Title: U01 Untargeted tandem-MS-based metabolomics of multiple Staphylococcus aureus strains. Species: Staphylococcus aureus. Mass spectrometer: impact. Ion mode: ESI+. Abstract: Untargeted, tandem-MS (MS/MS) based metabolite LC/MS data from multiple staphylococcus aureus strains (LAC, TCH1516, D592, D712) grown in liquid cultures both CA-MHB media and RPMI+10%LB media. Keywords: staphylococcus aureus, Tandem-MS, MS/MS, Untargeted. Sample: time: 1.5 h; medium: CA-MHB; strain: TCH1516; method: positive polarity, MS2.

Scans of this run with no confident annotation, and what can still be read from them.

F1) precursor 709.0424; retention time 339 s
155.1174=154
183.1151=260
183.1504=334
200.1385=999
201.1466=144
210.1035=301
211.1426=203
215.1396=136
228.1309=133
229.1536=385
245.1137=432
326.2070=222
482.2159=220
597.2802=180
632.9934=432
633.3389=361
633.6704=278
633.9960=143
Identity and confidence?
No confident formula. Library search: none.

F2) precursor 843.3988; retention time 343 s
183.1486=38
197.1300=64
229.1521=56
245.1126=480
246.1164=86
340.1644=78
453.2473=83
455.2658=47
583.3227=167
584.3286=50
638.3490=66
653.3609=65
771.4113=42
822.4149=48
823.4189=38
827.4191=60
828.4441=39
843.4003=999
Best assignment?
Ion formula probably C41H56N8NaO10+. This ion alone may not settle the call. Estimated probability 0.71.

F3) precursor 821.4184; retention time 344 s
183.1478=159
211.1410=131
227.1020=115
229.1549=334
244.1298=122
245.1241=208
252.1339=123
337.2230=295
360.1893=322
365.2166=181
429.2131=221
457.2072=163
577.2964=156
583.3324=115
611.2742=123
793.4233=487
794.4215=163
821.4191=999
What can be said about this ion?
Precursor loses CO to 793.4233. Ion C41H57N8O10+, likely [M+H]+ of C41H56N8O10; structure open. A better scan would help confirm this. Estimated probability 0.74.

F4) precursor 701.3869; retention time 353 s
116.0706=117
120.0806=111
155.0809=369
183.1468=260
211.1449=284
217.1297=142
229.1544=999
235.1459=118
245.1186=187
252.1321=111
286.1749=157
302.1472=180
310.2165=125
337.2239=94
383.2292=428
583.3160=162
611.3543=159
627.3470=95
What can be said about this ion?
By mass alone: 120.0806 C8H10N+, 116.0706 C5H10NO2+. No confident formula. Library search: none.

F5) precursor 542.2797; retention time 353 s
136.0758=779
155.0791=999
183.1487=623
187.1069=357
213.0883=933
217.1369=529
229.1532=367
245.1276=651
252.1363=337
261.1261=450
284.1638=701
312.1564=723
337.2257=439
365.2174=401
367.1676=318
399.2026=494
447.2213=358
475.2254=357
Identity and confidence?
No confident formula. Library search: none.

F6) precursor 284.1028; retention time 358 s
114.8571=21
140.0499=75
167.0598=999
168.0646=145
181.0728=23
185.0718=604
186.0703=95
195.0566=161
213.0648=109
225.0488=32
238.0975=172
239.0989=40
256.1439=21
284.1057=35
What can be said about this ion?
Precursor loses CH2O2 to 238.0975. Ion C15H14N3O3+, likely [M+H]+ of C15H13N3O3; structure open. A better scan would help confirm this. Estimated probability 0.70.

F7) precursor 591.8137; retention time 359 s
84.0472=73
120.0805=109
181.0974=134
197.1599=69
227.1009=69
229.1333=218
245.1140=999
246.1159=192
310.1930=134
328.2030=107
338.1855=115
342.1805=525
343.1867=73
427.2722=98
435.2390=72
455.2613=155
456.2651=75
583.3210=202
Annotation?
By mass alone: 120.0805 C8H10N+. No confident formula. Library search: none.

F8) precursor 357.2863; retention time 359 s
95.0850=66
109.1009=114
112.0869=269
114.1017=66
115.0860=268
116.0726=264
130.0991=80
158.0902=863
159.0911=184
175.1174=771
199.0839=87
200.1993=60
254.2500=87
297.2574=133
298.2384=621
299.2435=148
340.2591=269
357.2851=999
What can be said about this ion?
Precursor loses NH3 to 340.2591. Fragment formulas: 340.2591 C18H34N3O3+, 298.2384 C17H32NO3+, 175.1174 C6H15N4O2+, 112.0869 C5H10N3+. Tentatively Arg-C12:0, CCCCCCCCCCCC(=O)NC(CCCNC(=N)N)C(=O)O or a related isomer (C18H36N4O3, [M+H]+). Estimated probability 0.62.
Candidates for C18H36N4O3 [M+H]+, with the chance of each: Arg-C12:0, CCCCCCCCCCCC(=O)NC(CCCNC(=N)N)C(=O)O, p=62%; other, p=38%

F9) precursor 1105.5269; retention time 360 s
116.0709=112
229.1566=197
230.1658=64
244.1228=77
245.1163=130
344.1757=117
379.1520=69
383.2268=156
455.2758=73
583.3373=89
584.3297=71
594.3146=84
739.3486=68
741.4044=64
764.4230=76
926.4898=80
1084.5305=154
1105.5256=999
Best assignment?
By mass alone: 116.0709 C5H10NO2+. No confident formula. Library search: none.

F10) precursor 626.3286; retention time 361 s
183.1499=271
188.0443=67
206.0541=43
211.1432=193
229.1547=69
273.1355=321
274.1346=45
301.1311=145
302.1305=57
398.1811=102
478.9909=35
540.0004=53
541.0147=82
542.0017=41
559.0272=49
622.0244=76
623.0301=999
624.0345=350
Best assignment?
Ion C31H44N7O7+, likely [M+H]+ of C31H43N7O7; structure open. Much of the strong signal is not assigned to this ion.

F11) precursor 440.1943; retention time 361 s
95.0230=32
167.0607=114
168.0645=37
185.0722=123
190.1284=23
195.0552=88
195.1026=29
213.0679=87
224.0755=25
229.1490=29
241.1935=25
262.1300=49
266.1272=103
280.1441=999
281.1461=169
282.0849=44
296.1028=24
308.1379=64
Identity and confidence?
Ion C22H26N5O5+, likely [M+H]+ of C22H25N5O5; structure open. Estimated probability 0.76.
Candidates for C22H25N5O5 [M+H]+, with the chance of each: CC(C)CC(NC(=O)c1cc2c(cn1)[nH]c1ccccc12)C(=O)NC(CC(N)=O)C(=O)O (in silico), p=18%; other, p=82%

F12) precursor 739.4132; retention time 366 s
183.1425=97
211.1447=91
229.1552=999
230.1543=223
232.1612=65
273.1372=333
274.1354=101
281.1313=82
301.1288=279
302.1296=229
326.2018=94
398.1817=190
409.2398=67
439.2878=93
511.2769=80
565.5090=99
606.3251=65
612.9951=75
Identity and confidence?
Ion C37H55N8O8+, likely [M+H]+ of C37H54N8O8; structure open. A better scan would help confirm this. Estimated probability 0.77.

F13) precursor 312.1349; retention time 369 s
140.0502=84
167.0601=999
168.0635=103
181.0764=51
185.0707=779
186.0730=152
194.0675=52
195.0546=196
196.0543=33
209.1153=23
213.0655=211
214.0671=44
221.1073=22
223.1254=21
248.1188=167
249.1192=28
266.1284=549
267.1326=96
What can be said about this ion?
Precursor loses CH2O2 to 266.1284, CH2O2 + H2O to 248.1188. Assigned ions: 266.1284 C16H16N3O+, 248.1188 C16H14N3+, 213.0655 C12H9N2O2+, 195.0546 C12H7N2O+, 185.0707 C11H9N2O+, 167.0601 C11H7N2+. [M+H]+ of C17H17N3O3; best candidate, uncertain: CC(C)C(NC(=O)c1cc2c(cn1)[nH]c1ccccc12)C(=O)O. Estimated probability 0.58.
Candidates for C17H17N3O3 [M+H]+, with the chance of each: CC(C)C(NC(=O)c1cc2c(cn1)[nH]c1ccccc12)C(=O)O, p=58%; CC(C)C(NC(=O)c1nccc2c1[nH]c1ccccc12)C(=O)O (in silico), p=5%; other, p=37%

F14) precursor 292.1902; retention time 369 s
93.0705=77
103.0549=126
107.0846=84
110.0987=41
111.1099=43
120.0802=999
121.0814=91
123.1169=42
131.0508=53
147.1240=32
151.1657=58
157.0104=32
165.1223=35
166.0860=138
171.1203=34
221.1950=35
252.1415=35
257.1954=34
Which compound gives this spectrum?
[M+H]+ of C17H25NO3; best candidate, uncertain: Phe-C8:0, CCCCCCCC(=O)NC(Cc1ccccc1)C(=O)O. Likely class: Carboxylic acids and derivatives. Estimated probability 0.59.
Candidates for C17H25NO3 [M+H]+, with the chance of each: Phe-C8:0, CCCCCCCC(=O)NC(Cc1ccccc1)C(=O)O, p=59%; other, p=41%

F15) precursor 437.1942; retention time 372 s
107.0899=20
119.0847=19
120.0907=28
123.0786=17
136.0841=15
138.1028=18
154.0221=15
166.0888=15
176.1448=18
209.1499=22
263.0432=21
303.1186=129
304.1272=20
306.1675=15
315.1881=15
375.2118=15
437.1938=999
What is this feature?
Ion C24H30NaO6+, likely [M+Na]+ of C24H30O6; structure open. A better scan would help confirm this. Estimated probability 0.91.
Candidates for C24H30O6 [M+Na]+, with the chance of each: Dimethyldibenzylidene sorbitol, Cc1ccc(C2OC3COC(c4ccc(C)c(C)c4)OC3C(C(O)CO)O2)cc1C, p=21%; CCc1ccc(C2OC3COC(c4ccc(CC)cc4)OC3C(C(O)CO)O2)cc1, p=5%; Cc1ccc(C2OC3COC(c4ccc(C)cc4C)OC3C(C(O)CO)O2)c(C)c1, p=4%; Cc1ccc(C2OCC(C3OC(c4ccc(C)c(C)c4)OC3C(O)CO)O2)cc1C, p=4%; other, p=66%
